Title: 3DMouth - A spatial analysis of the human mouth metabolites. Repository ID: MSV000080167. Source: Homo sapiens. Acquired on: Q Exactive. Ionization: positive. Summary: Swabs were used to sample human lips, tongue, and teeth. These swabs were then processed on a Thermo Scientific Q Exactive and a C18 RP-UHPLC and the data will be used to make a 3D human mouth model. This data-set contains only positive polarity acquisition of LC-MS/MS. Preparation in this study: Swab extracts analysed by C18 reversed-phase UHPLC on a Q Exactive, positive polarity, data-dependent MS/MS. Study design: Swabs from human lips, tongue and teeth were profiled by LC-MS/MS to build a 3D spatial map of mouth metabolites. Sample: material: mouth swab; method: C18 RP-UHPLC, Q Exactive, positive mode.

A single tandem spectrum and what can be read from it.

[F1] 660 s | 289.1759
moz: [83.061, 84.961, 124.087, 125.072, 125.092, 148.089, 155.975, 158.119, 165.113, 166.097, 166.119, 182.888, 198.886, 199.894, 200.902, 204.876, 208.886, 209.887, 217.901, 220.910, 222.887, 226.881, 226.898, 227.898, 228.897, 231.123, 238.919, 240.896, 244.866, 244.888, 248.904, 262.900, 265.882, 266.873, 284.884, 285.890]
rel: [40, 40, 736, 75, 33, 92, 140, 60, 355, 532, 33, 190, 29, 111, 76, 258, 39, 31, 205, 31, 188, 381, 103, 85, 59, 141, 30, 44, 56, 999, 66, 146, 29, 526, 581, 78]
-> Tentative composition C14H21N6O+. This scan alone may not settle the call. Much of the strong signal is not assigned to this ion.
